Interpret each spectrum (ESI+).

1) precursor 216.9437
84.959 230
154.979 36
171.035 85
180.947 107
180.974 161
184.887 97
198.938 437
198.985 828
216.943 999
Likely inorganic or metal-containing ion. (p = 0.80). Retention time: 31 s.

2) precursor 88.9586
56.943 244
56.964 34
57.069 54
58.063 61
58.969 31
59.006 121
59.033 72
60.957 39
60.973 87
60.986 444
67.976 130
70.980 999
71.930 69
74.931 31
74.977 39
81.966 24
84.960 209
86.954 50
Likely inorganic or metal-containing ion. (p = 0.80). Retention time: 61 s.

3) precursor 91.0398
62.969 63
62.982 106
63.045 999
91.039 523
Ion C3H7O3+, likely [M+H]+ of C3H6O3; structure open. (p = 0.78). Retention time: 115 s.
Peaks:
63.045 = C2H7O2+ (CO lost)
91.039 = C3H7O3+ (precursor)
Ranked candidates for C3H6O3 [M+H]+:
Lactic acid, CC(O)C(=O)O 0.28
1,1-dihydroxypropan-2-one, CC(=O)C(O)O 0.05
Dihydroxyacetone, O=C(CO)CO 0.03
other 0.64

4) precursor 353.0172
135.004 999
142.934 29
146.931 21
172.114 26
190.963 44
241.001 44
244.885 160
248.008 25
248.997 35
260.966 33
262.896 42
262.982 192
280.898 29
Likely inorganic or metal-containing ion. (p = 0.80). Retention time: 117 s.

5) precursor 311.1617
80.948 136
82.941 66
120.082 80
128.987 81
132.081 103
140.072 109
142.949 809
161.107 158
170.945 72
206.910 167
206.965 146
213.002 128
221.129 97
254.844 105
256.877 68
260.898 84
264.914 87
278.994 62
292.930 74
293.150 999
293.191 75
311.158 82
Ion formula probably C15H23N2O5+. Some main peaks are unassigned, so the spectrum may be mixed. Retention time: 148 s.

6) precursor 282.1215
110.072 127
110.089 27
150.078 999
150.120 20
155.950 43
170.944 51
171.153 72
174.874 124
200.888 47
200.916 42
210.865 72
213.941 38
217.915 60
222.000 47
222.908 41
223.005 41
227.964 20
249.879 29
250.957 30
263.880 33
Ion formula probably C11H16N5O4+. (p = 0.89). Retention time: 150 s.
Peaks:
110.072 = C5H8N3+
150.078 = C6H8N5+

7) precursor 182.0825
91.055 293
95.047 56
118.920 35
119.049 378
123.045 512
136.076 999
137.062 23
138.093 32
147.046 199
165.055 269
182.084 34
Ion formula C9H12NO3+; adduct and structure open. A better scan would help confirm this. (p = 0.97). Retention time: 169 s.
Peaks:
91.055 = C7H7+ (C2H5NO3 lost)
119.049 = C8H7O+ (CH5NO2 lost)
123.045 = C7H7O2+ (C2H5NO lost)
136.076 = C8H10NO+ (CH2O2 lost)
165.055 = C9H9O3+ (NH3 lost)
182.084 = C9H12NO3+ (precursor)

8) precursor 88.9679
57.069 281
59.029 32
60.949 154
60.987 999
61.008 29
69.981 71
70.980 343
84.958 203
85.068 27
Likely inorganic or metal-containing ion. (p = 0.80). Retention time: 206 s.

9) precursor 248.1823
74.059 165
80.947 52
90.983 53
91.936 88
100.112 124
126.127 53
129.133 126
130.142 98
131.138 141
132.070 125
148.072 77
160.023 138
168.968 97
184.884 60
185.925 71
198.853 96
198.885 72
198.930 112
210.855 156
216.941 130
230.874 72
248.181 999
Not annotated. Retention time: 210 s.

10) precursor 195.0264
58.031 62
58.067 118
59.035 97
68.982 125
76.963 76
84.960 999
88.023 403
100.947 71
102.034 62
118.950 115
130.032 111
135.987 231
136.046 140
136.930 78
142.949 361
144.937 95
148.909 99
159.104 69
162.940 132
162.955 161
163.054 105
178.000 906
Losses from the precursor: NH3 to 178.000. Retention time: 213 s.

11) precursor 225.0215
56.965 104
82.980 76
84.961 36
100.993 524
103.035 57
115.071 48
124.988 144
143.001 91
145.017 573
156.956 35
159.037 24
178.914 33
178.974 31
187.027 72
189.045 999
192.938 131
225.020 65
Likely metal adduct ion. (p = 0.62). Retention time: 216 s.

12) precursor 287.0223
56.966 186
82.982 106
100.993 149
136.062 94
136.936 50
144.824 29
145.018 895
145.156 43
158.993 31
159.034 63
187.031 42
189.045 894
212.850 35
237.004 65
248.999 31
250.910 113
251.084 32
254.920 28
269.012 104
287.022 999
Losses from the precursor: H2O to 269.012, H3PO4 to 189.045. Retention time: 218 s.

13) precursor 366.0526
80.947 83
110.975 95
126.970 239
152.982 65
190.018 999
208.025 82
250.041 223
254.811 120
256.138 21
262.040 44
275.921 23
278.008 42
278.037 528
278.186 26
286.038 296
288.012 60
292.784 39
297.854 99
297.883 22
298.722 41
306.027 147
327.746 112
Losses from the precursor: C6H8O6 to 190.018. Retention time: 225 s.

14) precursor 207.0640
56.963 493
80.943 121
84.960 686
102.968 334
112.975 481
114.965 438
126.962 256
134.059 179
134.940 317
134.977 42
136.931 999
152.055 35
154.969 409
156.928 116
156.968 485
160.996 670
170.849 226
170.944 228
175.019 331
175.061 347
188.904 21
Ion formula probably C9H12NaO4+. This spectrum alone may not be enough to confirm it. Some main peaks are unassigned, so the spectrum may be mixed. Retention time: 234 s.

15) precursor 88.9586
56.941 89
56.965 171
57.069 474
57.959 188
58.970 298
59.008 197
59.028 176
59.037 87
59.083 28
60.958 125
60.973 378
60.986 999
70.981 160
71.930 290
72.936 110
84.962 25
Likely inorganic or metal-containing ion. (p = 0.80). Retention time: 234 s.

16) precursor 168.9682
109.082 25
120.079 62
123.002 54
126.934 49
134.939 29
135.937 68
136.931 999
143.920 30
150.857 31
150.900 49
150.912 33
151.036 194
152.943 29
Likely inorganic or metal-containing ion. (p = 0.65). Retention time: 253 s.

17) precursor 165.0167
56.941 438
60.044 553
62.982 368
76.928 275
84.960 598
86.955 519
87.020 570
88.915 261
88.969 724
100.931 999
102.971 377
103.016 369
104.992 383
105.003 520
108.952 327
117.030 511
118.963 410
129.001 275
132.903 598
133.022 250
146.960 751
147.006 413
Losses from the precursor: H2O to 147.006, C4H8 to 108.952. Retention time: 263 s.

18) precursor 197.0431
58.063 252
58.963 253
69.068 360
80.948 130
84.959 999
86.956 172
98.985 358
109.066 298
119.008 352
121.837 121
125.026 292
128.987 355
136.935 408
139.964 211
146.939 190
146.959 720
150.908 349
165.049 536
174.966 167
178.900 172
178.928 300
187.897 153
Likely inorganic or metal-containing ion. (p = 0.65). Retention time: 269 s.

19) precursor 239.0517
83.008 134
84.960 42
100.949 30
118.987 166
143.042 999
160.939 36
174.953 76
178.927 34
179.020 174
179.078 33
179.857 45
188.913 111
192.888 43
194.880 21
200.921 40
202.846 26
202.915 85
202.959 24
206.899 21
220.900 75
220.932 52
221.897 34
Likely inorganic or metal-containing ion. (p = 0.65). Retention time: 272 s.

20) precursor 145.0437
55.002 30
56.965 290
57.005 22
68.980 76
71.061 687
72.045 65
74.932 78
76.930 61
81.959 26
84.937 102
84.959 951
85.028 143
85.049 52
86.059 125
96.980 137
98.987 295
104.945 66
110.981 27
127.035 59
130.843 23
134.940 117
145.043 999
Unknown. Retention time: 280 s.

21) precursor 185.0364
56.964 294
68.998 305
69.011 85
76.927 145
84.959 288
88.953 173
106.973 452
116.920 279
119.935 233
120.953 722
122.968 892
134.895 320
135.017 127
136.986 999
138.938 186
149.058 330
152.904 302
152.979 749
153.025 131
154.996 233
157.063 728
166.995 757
Likely inorganic or metal-containing ion. (p = 0.65). Retention time: 282 s.

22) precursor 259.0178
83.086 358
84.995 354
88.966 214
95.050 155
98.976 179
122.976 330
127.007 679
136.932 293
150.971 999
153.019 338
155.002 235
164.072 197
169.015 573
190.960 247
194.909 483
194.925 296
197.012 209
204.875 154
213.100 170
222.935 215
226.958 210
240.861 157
Unassigned. Retention time: 336 s.

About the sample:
Source: Mus musculus
Acquired on: 6545 Q-TOF LC/MS
Material: bronchoalveolar lavage fluid
Extract: chloroform-methanol-water (1:3:1)
Latitude and longitude as deposited: 40.00 N, 83.02 W
Health: ARDS
Treatment: ARDS, sham treatment
Project: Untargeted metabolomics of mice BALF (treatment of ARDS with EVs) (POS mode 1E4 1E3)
